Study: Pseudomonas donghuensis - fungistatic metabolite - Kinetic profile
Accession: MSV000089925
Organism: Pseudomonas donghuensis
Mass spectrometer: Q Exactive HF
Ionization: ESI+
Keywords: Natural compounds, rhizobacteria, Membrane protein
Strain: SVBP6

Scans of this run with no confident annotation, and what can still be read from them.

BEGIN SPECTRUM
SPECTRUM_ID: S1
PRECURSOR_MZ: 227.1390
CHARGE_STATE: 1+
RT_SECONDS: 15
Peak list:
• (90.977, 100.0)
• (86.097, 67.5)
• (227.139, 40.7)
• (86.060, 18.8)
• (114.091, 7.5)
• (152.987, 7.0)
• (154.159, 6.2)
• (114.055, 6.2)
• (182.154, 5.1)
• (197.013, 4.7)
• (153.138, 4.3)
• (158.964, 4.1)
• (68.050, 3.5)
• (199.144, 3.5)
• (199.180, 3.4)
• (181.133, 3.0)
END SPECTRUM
Likely formula C11H18N2O3 ([M+H]+, ion C11H19N2O3+).

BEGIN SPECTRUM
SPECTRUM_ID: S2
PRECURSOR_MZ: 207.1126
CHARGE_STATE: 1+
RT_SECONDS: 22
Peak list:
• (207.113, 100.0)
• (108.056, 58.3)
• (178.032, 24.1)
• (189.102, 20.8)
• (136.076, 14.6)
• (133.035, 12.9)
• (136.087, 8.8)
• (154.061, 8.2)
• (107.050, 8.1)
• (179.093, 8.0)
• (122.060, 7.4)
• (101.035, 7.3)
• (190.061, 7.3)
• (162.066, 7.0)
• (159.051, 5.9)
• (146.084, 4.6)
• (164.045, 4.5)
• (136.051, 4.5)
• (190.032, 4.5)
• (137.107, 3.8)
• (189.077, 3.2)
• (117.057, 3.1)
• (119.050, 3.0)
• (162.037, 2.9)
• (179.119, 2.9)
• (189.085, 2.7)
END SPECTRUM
Tentative composition C11H15N2O2+. Possibly formed in the source.

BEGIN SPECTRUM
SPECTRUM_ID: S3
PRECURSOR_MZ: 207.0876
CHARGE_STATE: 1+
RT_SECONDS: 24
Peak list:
• (108.056, 100.0) C5H6N3+
• (207.087, 93.8) C9H11N4O2+ (precursor)
• (136.075, 31.2) C8H10NO+
• (189.101, 24.2)
• (101.035, 18.8) C3H5N2O2+
• (178.032, 17.0)
• (154.061, 16.9) C6H8N3O2+
• (107.049, 16.7) C7H7O+
• (179.093, 15.6) C8H11N4O+
• (136.087, 12.5) C7H10N3+
• (136.050, 12.0) C6H6N3O+
• (162.066, 10.6) C8H8N3O+
• (190.061, 10.4) C9H8N3O2+
• (122.060, 7.5) C7H8NO+
• (189.076, 6.4) C9H9N4O+
• (162.090, 6.0)
• (164.045, 5.3) C7H6N3O2+
• (134.071, 5.1) C7H8N3+
• (81.045, 4.5) C4H5N2+
• (86.060, 4.3) C4H8NO+
• (119.049, 3.9)
• (190.032, 3.2)
• (160.099, 3.2)
END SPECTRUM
Tentative composition C9H11N4O2+.

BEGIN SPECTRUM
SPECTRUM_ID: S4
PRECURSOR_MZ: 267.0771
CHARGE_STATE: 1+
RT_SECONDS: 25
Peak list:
• (267.077, 100.0) C10H16N2NaO3S+ (precursor)
• (203.079, 77.3) C9H12N2NaO2+
• (176.055, 11.9) C7H9N2NaO2+•
• (223.153, 5.1)
• (136.062, 2.5)
END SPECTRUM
Tentative composition C10H16N2NaO3S+.
Chance of each structure for C10H16N2O3S [M+Na]+: Cyclo(L-Pro-OMet), C[S+]([O-])CCC1NC(=O)C2CCCN2C1=O 0.41; not listed 0.59

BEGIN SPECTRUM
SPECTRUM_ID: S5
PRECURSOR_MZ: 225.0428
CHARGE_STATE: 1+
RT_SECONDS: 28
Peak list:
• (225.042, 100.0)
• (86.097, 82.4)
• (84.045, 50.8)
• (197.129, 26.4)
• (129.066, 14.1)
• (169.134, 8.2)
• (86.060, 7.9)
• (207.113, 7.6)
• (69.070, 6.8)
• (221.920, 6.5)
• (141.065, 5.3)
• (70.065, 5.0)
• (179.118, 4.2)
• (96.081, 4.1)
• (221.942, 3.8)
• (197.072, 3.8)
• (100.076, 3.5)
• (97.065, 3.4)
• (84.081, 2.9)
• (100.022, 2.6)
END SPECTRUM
By mass alone: 86.060 C4H8NO+, 84.045 C4H6NO+, 70.065 C4H8N+, 69.070 C5H9+. Commonly read as 84.045 (glutamate or glutamine fragment), though other structures fit. No formula scored well. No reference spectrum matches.

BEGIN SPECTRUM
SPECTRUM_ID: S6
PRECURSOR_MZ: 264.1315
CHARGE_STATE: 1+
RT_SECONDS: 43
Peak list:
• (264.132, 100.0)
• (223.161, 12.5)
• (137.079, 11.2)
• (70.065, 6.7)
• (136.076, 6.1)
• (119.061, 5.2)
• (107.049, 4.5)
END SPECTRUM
Ion formula C11H19N3NaO3+; adduct and structure open. This ion alone may not settle the call.

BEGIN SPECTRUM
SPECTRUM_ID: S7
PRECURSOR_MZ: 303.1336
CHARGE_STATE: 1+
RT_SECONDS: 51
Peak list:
• (195.092, 100.0) C13H11N2+
• (285.123, 95.6) C16H17N2O3+
• (303.135, 32.4) C16H19N2O4+ (precursor)
• (207.092, 11.2) C14H11N2+
• (225.103, 9.1) C14H13N2O+
• (221.972, 8.1)
• (285.156, 6.2)
• (236.810, 3.9)
END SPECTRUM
Tentatively Aspergillspin B, OCC(O)C(O)CC(O)c1nccc2c1[nH]c1ccccc12 (C16H18N2O4, [M+H]+).
Chance of each structure for C16H18N2O4 [M+H]+: Aspergillspin B, OCC(O)C(O)CC(O)c1nccc2c1[nH]c1ccccc12 0.54; not listed 0.46

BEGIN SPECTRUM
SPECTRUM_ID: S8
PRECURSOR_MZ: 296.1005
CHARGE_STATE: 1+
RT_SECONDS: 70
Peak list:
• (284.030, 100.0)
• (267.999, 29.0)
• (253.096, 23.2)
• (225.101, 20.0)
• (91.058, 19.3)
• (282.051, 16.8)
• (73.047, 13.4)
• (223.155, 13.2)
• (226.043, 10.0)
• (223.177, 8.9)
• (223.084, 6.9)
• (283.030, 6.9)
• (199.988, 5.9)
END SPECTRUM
Ion formula C14H15N3NaO3+; adduct and structure open. This ion alone may not settle the call. Some main peaks are unassigned, so the spectrum may be mixed.

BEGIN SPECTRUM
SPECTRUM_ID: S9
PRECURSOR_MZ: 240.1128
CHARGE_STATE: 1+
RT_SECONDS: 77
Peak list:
• (181.076, 100.0) C12H9N2+
• (240.112, 40.0) C14H14N3O+ (precursor)
• (198.103, 10.1) C12H12N3+
• (223.164, 7.6)
• (158.154, 4.4)
• (137.832, 3.7)
• (104.142, 3.2)
END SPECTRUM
Likely formula C14H13N3O ([M+H]+, ion C14H14N3O+).

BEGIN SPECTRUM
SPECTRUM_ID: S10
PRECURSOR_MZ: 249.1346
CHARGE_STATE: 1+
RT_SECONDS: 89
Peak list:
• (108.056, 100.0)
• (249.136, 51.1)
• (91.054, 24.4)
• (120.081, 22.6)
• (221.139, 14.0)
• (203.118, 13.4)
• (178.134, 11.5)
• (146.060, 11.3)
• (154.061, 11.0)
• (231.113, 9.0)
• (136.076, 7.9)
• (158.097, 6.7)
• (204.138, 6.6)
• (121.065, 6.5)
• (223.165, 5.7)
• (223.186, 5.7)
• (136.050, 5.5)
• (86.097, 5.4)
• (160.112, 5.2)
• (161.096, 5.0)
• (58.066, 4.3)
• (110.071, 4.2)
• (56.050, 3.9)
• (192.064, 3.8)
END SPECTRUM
Mass differences fit CO to 221.139. By mass alone: 160.112 C11H14N+, 158.097 C11H12N+, 154.061 C6H8N3O2+, 136.076 C8H10NO+, 136.050 C6H6N3O+, 120.081 C8H10N+, 108.056 C5H6N3+, 91.054 C7H7+, 86.097 C5H12N+. Commonly read as 120.081 (phenylalanine immonium), 91.054 (benzyl or tropylium), though other structures fit. Formula candidates: C12H17N4O2+ (score 0.42, explains 76%). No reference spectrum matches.

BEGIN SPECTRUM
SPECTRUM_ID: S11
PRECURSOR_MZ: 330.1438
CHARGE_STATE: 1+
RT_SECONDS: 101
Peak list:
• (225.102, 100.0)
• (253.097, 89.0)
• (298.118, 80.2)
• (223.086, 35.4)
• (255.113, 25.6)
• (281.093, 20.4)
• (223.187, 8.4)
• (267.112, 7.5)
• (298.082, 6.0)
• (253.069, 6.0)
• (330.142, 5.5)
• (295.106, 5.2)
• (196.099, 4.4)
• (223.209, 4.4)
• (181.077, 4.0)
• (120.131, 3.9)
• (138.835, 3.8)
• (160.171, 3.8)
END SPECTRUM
Mass differences fit CH4O to 298.118, C2H5NO2 to 255.113. Formula candidates: C13H26NNaO5P+ (score 0.21, explains 64%); C17H20N3O4+ (score 0.13, explains 61%). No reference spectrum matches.

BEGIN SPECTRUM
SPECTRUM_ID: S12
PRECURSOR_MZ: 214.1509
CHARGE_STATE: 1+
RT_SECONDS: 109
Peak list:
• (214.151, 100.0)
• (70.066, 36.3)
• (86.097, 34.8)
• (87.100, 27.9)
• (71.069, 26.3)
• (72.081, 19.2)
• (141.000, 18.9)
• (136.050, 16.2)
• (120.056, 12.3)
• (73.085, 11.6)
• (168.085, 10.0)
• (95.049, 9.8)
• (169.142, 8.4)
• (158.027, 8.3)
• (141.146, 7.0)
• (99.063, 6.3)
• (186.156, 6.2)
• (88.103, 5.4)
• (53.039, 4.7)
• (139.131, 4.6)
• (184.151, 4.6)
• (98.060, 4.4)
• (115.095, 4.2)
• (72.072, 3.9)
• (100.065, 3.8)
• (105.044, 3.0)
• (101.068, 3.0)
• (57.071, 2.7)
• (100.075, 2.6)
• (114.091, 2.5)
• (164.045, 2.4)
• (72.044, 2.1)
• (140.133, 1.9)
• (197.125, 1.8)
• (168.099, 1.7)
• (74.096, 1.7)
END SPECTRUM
Mass differences fit CO to 186.156. No formula scored well. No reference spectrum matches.

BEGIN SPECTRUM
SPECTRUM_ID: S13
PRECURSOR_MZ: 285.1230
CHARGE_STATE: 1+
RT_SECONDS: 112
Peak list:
• (267.112, 100.0) C16H15N2O2+
• (120.081, 33.3) C8H10N+
• (223.086, 29.4) C14H11N2O+
• (121.065, 20.1) C8H9O+
• (249.102, 15.4) C16H13N2O+
• (211.086, 12.7) C13H11N2O+
• (268.977, 11.7)
• (185.070, 6.7) C11H9N2O+
• (270.977, 5.6)
• (223.196, 5.4)
• (138.091, 4.9) C8H12NO+
• (136.075, 4.5) C8H10NO+
• (70.066, 3.8)
• (265.949, 3.1)
END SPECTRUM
Tentative composition C16H17N2O3+.
Chance of each structure for C16H16N2O3 [M+H]+: Fusarindole D, O=C(CCC(O)CO)c1nccc2c1[nH]c1ccccc12 0.30; Fusarindole E, O=C(c1nccc2c1[nH]c1ccccc12)C(O)CCCO 0.09; not listed 0.61

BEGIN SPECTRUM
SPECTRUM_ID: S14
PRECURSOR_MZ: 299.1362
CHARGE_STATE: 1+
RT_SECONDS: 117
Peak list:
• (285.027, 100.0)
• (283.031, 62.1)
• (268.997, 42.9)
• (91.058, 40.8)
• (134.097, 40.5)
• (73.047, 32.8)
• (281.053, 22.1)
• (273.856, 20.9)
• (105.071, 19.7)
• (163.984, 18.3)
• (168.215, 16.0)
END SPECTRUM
Ion formula C15H20N2NaO3+; adduct and structure open. This ion alone may not settle the call.

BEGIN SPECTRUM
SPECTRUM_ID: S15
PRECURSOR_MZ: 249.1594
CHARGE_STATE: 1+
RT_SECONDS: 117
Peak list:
• (204.138, 100.0) C13H18NO+
• (136.075, 90.3) C8H10NO+
• (86.097, 53.5) C5H12N+
• (249.160, 15.9) C14H21N2O2+ (precursor)
• (69.070, 13.1) C5H9+
• (121.065, 11.6) C8H9O+
• (135.068, 9.2)
• (223.181, 8.9)
• (119.049, 8.3) C8H7O+
• (107.050, 7.0) C7H7O+
• (161.096, 5.7) C11H13O+
• (223.202, 5.5)
• (231.116, 5.4)
• (213.101, 5.3)
• (84.081, 4.9) C5H10N+
• (69.022, 4.7)
• (83.050, 4.4) C5H7O+
• (94.900, 4.3)
• (226.043, 4.1)
END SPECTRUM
Tentative composition C14H21N2O2+. Class: Carboxylic acids and derivatives.
